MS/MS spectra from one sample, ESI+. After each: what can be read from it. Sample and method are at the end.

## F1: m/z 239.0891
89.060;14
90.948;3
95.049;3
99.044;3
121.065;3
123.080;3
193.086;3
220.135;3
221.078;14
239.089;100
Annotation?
Ion C10H16NaO5+, likely [M+Na]+ of C10H16O5; structure open. A better scan would help confirm this. Observed at 68 s.
Fragment ions: 89.060 = C4H9O2+ loss of C6H7NaO3; 95.049 = C6H7O+ loss of C4H9NaO4; 99.044 = C5H7O2+ loss of C5H9NaO3; 121.065 = C8H9O+ loss of C2H7NaO4; 221.078 = C10H14NaO4+ loss of H2O; 239.089 = C10H16NaO5+ precursor

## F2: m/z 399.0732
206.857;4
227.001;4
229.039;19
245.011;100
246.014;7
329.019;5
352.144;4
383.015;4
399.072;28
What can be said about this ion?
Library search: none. Formula candidates: C17H19O9S+, score 0.18; C16H16N4NaO5S+, score 0.09. Observed at 72 s.

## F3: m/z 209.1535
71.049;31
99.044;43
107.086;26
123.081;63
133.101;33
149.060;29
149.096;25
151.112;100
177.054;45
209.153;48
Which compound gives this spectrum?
Ion C13H21O2+, likely [M+H]+ of C13H20O2; structure open. Observed at 109 s.
Fragment ions: 71.049 = C4H7O+ loss of C9H14O; 99.044 = C5H7O2+ loss of C8H14; 107.086 = C8H11+ loss of C5H10O2; 133.101 = C10H13+ loss of C3H8O2; 149.096 = C10H13O+ loss of C3H8O; 151.112 = C10H15O+ loss of C3H6O; 209.153 = C13H21O2+ precursor
Candidates for C13H20O2 [M+H]+, with the chance of each: CC(=O)C=CC12OC1(C)CCCC2(C)C (11%); 3,5,5-trimethyl-4-(3-oxobutyl)cyclohex-2-en-1-one, CC(=O)CCC1C(C)=CC(=O)CC1(C)C (9%); not listed (80%)

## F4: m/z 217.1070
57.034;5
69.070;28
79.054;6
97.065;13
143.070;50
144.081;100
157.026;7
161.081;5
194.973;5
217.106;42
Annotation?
Best ion formula, uncertain: C10H17O5+. This ion alone may not settle the call. Observed at 103 s.

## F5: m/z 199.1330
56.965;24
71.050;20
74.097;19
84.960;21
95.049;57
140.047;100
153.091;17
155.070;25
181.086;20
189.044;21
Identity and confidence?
Ion C11H19O3+, likely [M+H]+ of C11H18O3; structure open. Observed at 93 s.

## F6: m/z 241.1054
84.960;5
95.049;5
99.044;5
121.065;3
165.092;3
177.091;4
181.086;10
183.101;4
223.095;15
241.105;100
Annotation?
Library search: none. No confident formula. Losses from the precursor: H2O to 223.095. By mass alone: 121.065 C8H9O+, 99.044 C5H7O2+, 95.049 C6H7O+. Observed at 98 s.

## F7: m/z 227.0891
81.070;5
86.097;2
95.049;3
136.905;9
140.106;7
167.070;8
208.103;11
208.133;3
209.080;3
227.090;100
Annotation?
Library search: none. No confident formula. Losses from the precursor: H2O to 209.080. By mass alone: 81.070 C6H9+. Observed at 83 s.

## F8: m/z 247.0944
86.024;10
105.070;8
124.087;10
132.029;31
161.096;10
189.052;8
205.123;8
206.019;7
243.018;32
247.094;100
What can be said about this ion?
Best ion formula, uncertain: C12H16NaO4+. A better scan would help confirm this. Observed at 112 s.

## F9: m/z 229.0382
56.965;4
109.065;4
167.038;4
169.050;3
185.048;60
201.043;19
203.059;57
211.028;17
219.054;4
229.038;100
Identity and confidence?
Reads as metal adduct ion. Observed at 71 s.

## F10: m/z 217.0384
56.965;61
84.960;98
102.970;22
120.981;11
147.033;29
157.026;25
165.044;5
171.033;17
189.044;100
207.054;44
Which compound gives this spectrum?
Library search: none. No confident formula. Losses from the precursor: CO to 189.044, CH2O2 to 171.033. Observed at 91 s.

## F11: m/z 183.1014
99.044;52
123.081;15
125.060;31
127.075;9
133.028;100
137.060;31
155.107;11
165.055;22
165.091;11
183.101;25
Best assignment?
Ion C10H15O3+, likely [M+H]+ of C10H14O3; structure open. Observed at 80 s.
Fragment ions: 99.044 = C5H7O2+ loss of C5H8O; 125.060 = C7H9O2+ loss of C3H6O; 127.075 = C7H11O2+ loss of C3H4O; 137.060 = C8H9O2+ loss of C2H6O; 155.107 = C9H15O2+ loss of CO; 165.091 = C10H13O2+ loss of H2O; 183.101 = C10H15O3+ precursor

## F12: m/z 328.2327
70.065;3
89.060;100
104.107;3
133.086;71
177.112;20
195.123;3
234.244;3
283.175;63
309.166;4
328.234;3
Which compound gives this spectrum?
[M+NH4]+ of C14H30O7; best candidate, uncertain: CCOCCOCCOCCOCCOCCOCCO. Observed at 96 s.
Fragment ions: 89.060 = C4H9O2+; 133.086 = C6H13O3+ loss of C8H21NO4; 177.112 = C8H17O4+ loss of C6H17NO3; 283.175 = C12H27O7+ loss of C2H7N; 328.234 = C14H34NO7+ precursor
Candidates for C14H30O7 [M+NH4]+, with the chance of each: CCOCCOCCOCCOCCOCCOCCO (63%); not listed (37%)

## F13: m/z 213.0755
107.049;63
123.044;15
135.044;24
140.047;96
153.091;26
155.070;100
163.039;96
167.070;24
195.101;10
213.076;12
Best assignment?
Likely Danielone, COc1cc(C(=O)CO)cc(OC)c1O (C10H12O5, [M+H]+). Likely class: Organooxygen compounds. Observed at 109 s.
Fragment ions: 107.049 = C7H7O+ loss of C3H6O4; 123.044 = C7H7O2+ loss of C3H6O3; 135.044 = C8H7O2+ methylenedioxybenzyl or methoxybenzoyl; 140.047 = C7H8O3+•; 155.070 = C8H11O3+ from *c1cc(OC)c(O)c(OC)c1; 163.039 = C9H7O3+ loss of CH6O2; 167.070 = C9H11O3+ loss of CH2O2; 213.076 = C10H13O5+ precursor
Candidates for C10H12O5 [M+H]+, with the chance of each: Danielone, COc1cc(C(=O)CO)cc(OC)c1O (74%); not listed (26%)

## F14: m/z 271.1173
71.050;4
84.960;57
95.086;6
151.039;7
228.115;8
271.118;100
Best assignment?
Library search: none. No confident formula. Losses from the precursor: C6H8O6 to 95.086. By mass alone: 95.086 C7H11+, 71.050 C4H7O+. Observed at 104 s.

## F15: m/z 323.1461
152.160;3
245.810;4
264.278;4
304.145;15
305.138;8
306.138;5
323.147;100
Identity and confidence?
Best ion formula, uncertain: C15H24NaO6+. Observed at 94 s.

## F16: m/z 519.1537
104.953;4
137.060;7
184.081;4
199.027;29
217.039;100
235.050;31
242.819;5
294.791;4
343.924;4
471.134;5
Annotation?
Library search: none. Formula candidates: C23H27N4O8S+, score 0.15. Observed at 112 s.

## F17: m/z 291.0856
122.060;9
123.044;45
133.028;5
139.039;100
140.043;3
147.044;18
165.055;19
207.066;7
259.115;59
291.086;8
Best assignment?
Likely epicatechin, Oc1cc(O)c2c(c1)OC(c1ccc(O)c(O)c1)C(O)C2 (C15H14O6, [M+H]+). Likely class: Flavonoids. Observed at 77 s.
Fragment ions: 123.044 = C7H7O2+ loss of C8H8O4; 133.028 = C8H5O2+ loss of C7H10O4; 139.039 = C7H7O3+ loss of C8H8O3; 147.044 = C9H7O2+ loss of C6H8O4; 165.055 = C9H9O3+ loss of C6H6O3; 207.066 = C11H11O4+ loss of C4H4O2; 291.086 = C15H15O6+ precursor
Candidates for C15H14O6 [M+H]+, with the chance of each: epicatechin, Oc1cc(O)c2c(c1)OC(c1ccc(O)c(O)c1)C(O)C2 (81%); not listed (19%)

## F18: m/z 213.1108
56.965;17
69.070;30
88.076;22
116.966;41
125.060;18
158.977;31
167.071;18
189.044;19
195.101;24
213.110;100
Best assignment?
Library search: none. No confident formula. Losses from the precursor: H2O to 195.101. By mass alone: 167.071 C9H11O3+, 125.060 C7H9O2+, 88.076 C4H10NO+, 69.070 C5H9+. Observed at 92 s.

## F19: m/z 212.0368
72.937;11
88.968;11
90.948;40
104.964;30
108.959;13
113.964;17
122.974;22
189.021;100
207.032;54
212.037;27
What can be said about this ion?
Probably not a sample metabolite as such: iron adduct ion, FeC8H14NO2+. Observed at 81 s.

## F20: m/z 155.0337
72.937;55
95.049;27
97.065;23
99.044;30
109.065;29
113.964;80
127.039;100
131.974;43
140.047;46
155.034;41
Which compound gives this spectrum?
Ion C7H7O4+, likely [M+H]+ of C7H6O4; structure open. Much of the strong signal is not assigned to this ion. Observed at 101 s.

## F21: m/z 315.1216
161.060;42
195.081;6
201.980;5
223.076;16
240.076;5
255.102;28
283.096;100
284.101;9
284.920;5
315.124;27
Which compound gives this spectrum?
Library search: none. Formula candidates: C18H19O5+, score 0.54. If right, neutral C18H18O5, [M+H]+. If C18H19O5+: assigned ions: 283.096 C17H15O4+, 255.102 C16H15O3+, 223.076 C15H11O2+, 195.081 C14H11O+, 161.060 C10H9O2+. Losses from the precursor: CH4O to 283.096, C2H4O2 to 255.102. Observed at 98 s.

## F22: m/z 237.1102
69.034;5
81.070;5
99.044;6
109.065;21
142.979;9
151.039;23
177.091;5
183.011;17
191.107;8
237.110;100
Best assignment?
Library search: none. No confident formula. By mass alone: 109.065 C7H9O+, 99.044 C5H7O2+, 81.070 C6H9+, 69.034 C4H5O+. Observed at 90 s.

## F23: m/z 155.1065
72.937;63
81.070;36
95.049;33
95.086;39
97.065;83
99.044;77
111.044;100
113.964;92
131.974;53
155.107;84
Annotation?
Ion C9H15O2+, likely [M+H]+ of C9H14O2; structure open. Observed at 79 s.
Fragment ions: 81.070 = C6H9+ loss of C3H6O2; 95.049 = C6H7O+ loss of C3H8O; 95.086 = C7H11+ loss of C2H4O2; 97.065 = C6H9O+ loss of C3H6O; 99.044 = C5H7O2+ loss of C4H8; 111.044 = C6H7O2+ loss of C3H8; 155.107 = C9H15O2+ precursor

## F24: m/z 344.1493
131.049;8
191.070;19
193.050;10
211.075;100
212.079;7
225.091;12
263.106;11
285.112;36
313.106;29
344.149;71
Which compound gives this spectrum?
Probably not a sample metabolite as such: calcium adduct ion, CaC13H26N3O5+. Observed at 108 s.

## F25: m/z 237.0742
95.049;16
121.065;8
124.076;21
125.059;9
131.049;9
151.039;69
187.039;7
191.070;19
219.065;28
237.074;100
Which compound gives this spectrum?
Best ion formula, uncertain: C10H14NaO5+. This ion alone may not settle the call. Observed at 79 s.
Fragment ions: 95.049 = C6H7O+ loss of C4H7NaO4; 121.065 = C8H9O+ loss of C2H5NaO4; 125.059 = C7H9O2+ loss of C3H5NaO3; 131.049 = C9H7O+ loss of CH7NaO4; 151.039 = C8H7O3+ loss of C2H7NaO2; 237.074 = C10H14NaO5+ precursor

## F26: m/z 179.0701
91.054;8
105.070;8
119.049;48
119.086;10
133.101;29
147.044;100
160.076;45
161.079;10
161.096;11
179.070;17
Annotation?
Tentatively Methyl 4-hydroxycinnamate, COC(=O)C=Cc1ccc(O)cc1 or a related isomer (C10H10O3, [M+H]+). Observed at 110 s.
Fragment ions: 91.054 = C7H7+ loss of C3H4O3; 105.070 = C8H9+ loss of C2H2O3; 119.049 = C8H7O+ loss of C2H4O2; 147.044 = C9H7O2+ loss of CH4O; 179.070 = C10H11O3+ precursor
Candidates for C10H10O3 [M+H]+, with the chance of each: Methyl 4-hydroxycinnamate, COC(=O)C=Cc1ccc(O)cc1 (39%); Coniferyl aldehyde, COc1cc(C=CC=O)ccc1O (7%); not listed (54%)

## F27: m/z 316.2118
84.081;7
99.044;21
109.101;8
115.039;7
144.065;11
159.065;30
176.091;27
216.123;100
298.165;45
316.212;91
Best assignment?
[M+H]+ of C16H29NO5; best candidate, uncertain: COC(=O)CCC(=O)OCCN1C(C)(C)CC(O)CC1(C)C. Observed at 75 s.
Fragment ions: 84.081 = C5H10N+; 99.044 = C5H7O2+; 109.101 = C8H13+; 115.039 = C5H7O3+; 144.065 = C6H10NO3+ loss of C10H20O2; 159.065 = C7H11O4+ loss of C9H19NO; 176.091 = C7H14NO4+ loss of C9H16O; 216.123 = C10H18NO4+ loss of C6H12O; 316.212 = C16H30NO5+ precursor
Candidates for C16H29NO5 [M+H]+, with the chance of each: COC(=O)CCC(=O)OCCN1C(C)(C)CC(O)CC1(C)C (61%); C=C(CC(=O)OC)OOCCN1C(C)(C)CC(O)CC1(C)C (6%); COC(=O)CCC(=O)OCCN1C(C)(C)CCC(O)C1(C)C (3%); not listed (30%)

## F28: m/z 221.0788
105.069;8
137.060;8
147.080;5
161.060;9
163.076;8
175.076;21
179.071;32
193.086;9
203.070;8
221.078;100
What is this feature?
Ion C10H14NaO4+, likely [M+Na]+ of C10H14O4; structure open. This ion alone may not settle the call. Observed at 72 s.
Fragment ions: 105.069 = C8H9+ loss of C2H5NaO4; 137.060 = C8H9O2+ loss of C2H5NaO2; 147.080 = C10H11O+ loss of H3NaO3; 161.060 = C10H9O2+ loss of H5NaO2; 163.076 = C10H11O2+ loss of H3NaO2; 179.071 = C10H11O3+ loss of H3NaO; 221.078 = C10H14NaO4+ precursor

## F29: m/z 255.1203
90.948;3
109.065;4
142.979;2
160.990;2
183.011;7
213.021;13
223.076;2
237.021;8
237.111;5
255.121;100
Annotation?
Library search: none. No confident formula. Losses from the precursor: H2O to 237.111. Observed at 90 s.

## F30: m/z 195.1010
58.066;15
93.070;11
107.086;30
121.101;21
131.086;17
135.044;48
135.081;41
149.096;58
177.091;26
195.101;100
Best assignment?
Ion C11H15O3+, likely [M+H]+ of C11H14O3; structure open. Observed at 81 s.
Fragment ions: 93.070 = C7H9+ loss of C4H6O3; 107.086 = C8H11+ loss of C3H4O3; 121.101 = C9H13+ loss of C2H2O3; 131.086 = C10H11+ loss of CH2O2 + H2O; 135.044 = C8H7O2+ loss of C3H8O; 135.081 = C9H11O+ loss of C2H4O2; 149.096 = C10H13O+ loss of CH2O2; 177.091 = C11H13O2+ loss of H2O; 195.101 = C11H15O3+ precursor
Candidates for C11H14O3 [M+H]+, with the chance of each: Galiellalactone, CC1C=C2C(=O)OC3CCC(C1)C23O (19%); Dehydrololiolide, (R)-, CC1(C)CC(=O)CC2(C)OC(=O)C=C12 (6%); 4a,5-dimethyl-4,5,6,7-tetrahydroisochromene-1,3-dione, CC1CCC=C2C(=O)OC(=O)CC21C (4%); 8-methyl-2-oxatricyclo[6.3.0.01,5]undecane-3,9-dione, CC12CCC3CC(=O)OC31CCC2=O (3%); not listed (68%)

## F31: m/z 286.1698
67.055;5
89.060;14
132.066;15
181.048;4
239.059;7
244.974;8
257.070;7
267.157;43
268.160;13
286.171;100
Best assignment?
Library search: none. No confident formula. By mass alone: 67.055 C5H7+. Observed at 99 s.

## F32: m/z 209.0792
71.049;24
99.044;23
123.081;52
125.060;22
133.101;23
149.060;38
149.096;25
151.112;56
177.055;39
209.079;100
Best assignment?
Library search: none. No confident formula. By mass alone: 149.096 C10H13O+, 133.101 C10H13+, 125.060 C7H9O2+, 99.044 C5H7O2+, 71.049 C4H7O+. Observed at 111 s.

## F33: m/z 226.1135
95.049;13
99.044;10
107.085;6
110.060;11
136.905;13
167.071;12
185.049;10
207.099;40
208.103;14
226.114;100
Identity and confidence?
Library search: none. No confident formula. Observed at 96 s.

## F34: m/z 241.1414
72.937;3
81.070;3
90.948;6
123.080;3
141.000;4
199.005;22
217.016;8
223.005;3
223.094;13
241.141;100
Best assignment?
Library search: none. No confident formula. Observed at 86 s.

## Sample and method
Instrument: Q Exactive
Run type: blank
Method: C18 RP-UHPLC Q Exactive positive
Study: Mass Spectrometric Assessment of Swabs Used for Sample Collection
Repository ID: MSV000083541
